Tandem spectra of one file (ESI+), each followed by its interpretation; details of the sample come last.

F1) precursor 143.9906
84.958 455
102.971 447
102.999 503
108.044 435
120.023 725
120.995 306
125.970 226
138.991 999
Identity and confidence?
Reads as inorganic or metal-containing ion. A better scan would help confirm this. RT = 110 s

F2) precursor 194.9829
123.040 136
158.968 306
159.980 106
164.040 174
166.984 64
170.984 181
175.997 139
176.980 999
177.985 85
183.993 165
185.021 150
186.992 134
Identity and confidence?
Reads as inorganic or metal-containing ion. A better scan would help confirm this. RT = 119 s

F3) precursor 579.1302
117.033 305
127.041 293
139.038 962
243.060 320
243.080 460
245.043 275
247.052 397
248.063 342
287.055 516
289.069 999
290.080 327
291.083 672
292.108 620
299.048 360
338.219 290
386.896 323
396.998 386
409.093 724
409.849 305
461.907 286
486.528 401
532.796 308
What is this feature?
Ranked ion formulas (unconfirmed): C33H23O10+ (74% of fragment height). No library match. RT = 122 s

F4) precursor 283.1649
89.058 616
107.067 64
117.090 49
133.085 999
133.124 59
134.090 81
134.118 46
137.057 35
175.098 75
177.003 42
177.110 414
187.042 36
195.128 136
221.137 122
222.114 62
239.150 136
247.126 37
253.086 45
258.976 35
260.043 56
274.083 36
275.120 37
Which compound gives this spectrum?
Low-mass fragments fit 133.124 C7H17O2+, 89.058 C4H9O2+. Possible markers: 89.058 (polyethylene glycol unit). No formula scored well. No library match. RT = 127 s

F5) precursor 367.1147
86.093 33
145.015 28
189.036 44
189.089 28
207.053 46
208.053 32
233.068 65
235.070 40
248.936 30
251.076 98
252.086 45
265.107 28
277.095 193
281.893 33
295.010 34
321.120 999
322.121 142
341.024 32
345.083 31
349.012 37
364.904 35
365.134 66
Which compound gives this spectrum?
Ranked ion formulas (unconfirmed): C16H19N2O8+ (60% of fragment height); C14H24O9P+ (60% of fragment height). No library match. RT = 127 s

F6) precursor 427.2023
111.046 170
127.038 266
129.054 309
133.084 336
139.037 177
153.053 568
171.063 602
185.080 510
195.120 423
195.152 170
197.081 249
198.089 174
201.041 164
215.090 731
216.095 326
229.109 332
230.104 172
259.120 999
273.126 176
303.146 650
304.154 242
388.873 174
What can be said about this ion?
No formula scored well. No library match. RT = 136 s

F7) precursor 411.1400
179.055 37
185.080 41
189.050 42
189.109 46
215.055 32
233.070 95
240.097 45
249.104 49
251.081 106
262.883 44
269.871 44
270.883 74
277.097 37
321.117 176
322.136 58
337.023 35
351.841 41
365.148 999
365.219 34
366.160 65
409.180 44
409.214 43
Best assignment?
Ranked ion formulas (unconfirmed): C18H23N2O9+ (64% of fragment height). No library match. RT = 140 s

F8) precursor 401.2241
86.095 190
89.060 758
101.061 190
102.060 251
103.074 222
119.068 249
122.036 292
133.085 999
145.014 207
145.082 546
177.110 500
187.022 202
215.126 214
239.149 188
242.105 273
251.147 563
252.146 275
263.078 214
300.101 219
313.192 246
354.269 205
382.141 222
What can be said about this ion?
Low-mass fragments fit 89.060 C4H9O2+, 86.095 C5H12N+. Possible markers: 89.060 (polyethylene glycol unit), 86.095 (leucine or isoleucine immonium). No formula scored well. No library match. RT = 143 s

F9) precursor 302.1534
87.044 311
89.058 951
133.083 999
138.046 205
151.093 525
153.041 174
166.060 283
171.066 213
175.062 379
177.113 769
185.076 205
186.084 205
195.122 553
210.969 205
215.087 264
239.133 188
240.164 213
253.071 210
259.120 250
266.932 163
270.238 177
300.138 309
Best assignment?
Low-mass fragments fit 89.058 C4H9O2+, 87.044 C4H7O2+. Possible markers: 89.058 (polyethylene glycol unit). Ranked ion formulas (unconfirmed): C13H24N3O3S+ (69% of fragment height). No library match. RT = 164 s

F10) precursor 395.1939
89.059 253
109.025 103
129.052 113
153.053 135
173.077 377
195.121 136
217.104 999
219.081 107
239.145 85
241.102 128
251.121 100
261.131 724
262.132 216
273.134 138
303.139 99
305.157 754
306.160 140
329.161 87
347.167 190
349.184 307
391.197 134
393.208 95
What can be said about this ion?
Low-mass fragments fit 89.059 C4H9O2+. Possible markers: 89.059 (polyethylene glycol unit). No formula scored well. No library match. RT = 179 s

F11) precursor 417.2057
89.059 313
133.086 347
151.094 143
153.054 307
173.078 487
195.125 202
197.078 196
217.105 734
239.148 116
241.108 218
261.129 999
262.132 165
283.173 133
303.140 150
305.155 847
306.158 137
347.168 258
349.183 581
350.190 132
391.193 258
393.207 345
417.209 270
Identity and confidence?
Low-mass fragments fit 89.059 C4H9O2+. Possible markers: 89.059 (polyethylene glycol unit). No formula scored well. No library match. RT = 180 s

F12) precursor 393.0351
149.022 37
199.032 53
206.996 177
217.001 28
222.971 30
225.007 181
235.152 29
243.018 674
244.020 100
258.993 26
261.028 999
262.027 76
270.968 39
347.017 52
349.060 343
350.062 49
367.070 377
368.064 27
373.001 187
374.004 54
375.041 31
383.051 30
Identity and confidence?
Reads as metal adduct ion. RT = 203 s

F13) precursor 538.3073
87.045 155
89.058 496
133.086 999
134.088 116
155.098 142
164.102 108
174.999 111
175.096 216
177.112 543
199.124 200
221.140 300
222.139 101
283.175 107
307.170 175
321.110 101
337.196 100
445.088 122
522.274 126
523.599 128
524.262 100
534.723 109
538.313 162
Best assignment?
Low-mass fragments fit 89.058 C4H9O2+, 87.045 C4H7O2+. Possible markers: 89.058 (polyethylene glycol unit). No formula scored well. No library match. RT = 213 s

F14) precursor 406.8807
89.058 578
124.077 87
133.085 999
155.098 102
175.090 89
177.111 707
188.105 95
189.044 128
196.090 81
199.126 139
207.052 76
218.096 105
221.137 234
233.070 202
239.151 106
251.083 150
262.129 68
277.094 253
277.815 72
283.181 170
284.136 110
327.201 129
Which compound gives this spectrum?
Low-mass fragments fit 124.077 C7H10NO+, 89.058 C4H9O2+. Possible markers: 89.058 (polyethylene glycol unit). No formula scored well. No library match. RT = 216 s

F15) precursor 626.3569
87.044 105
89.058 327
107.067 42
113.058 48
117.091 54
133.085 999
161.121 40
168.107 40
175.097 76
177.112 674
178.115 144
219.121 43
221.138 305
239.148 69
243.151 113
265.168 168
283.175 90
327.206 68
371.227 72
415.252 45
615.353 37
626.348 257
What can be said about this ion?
Low-mass fragments fit 89.058 C4H9O2+, 87.044 C4H7O2+. Possible markers: 89.058 (polyethylene glycol unit). No formula scored well. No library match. RT = 220 s

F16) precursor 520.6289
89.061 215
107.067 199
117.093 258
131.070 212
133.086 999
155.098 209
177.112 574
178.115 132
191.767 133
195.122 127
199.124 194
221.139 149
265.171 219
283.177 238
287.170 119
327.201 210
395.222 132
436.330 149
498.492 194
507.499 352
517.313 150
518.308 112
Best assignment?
Low-mass fragments fit 117.093 C6H13O2+, 89.061 C4H9O2+. Possible markers: 89.061 (polyethylene glycol unit). No formula scored well. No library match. RT = 230 s

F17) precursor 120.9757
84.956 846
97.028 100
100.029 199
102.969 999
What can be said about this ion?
Reads as inorganic or metal-containing ion. A better scan would help confirm this. RT = 240 s

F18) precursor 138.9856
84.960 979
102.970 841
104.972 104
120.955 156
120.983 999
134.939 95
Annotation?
Reads as inorganic or metal-containing ion. A better scan would help confirm this. RT = 240 s

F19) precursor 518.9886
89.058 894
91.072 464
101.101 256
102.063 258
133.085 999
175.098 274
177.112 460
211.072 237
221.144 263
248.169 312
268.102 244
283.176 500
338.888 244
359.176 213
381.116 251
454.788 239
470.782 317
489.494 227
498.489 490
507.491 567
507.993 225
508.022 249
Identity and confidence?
Low-mass fragments fit 89.058 C4H9O2+. Possible markers: 89.058 (polyethylene glycol unit). No formula scored well. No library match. RT = 245 s

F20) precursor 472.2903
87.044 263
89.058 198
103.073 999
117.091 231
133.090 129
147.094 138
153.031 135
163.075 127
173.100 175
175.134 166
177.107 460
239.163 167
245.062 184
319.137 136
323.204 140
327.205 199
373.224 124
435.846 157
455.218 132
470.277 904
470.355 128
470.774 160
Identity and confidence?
Low-mass fragments fit 89.058 C4H9O2+, 87.044 C4H7O2+. Possible markers: 89.058 (polyethylene glycol unit). No formula scored well. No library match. RT = 258 s

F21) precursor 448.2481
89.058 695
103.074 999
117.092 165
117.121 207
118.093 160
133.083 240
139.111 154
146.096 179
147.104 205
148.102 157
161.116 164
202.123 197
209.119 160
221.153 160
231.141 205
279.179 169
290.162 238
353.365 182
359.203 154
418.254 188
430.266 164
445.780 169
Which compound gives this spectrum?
Low-mass fragments fit 89.058 C4H9O2+. Possible markers: 89.058 (polyethylene glycol unit). No formula scored well. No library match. RT = 267 s

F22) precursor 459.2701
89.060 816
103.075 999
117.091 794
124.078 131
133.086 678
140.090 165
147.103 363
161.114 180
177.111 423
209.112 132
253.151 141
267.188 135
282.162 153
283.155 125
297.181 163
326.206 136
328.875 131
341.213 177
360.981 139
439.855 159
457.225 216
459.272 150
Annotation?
Low-mass fragments fit 89.060 C4H9O2+. Possible markers: 89.060 (polyethylene glycol unit). No formula scored well. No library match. RT = 268 s

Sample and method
Source: Homo sapiens
Acquired on: maXis
Preparation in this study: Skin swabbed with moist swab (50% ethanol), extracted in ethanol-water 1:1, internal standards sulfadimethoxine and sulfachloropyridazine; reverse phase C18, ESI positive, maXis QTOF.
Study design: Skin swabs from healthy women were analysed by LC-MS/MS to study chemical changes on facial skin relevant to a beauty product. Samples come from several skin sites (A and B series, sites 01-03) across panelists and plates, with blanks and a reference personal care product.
Method: C18 reverse phase, ESI positive, maXis
Material: facial skin swab
Clinical group: healthy
Extract: ethanol-water 1:1
Project: Shiseido skin samples
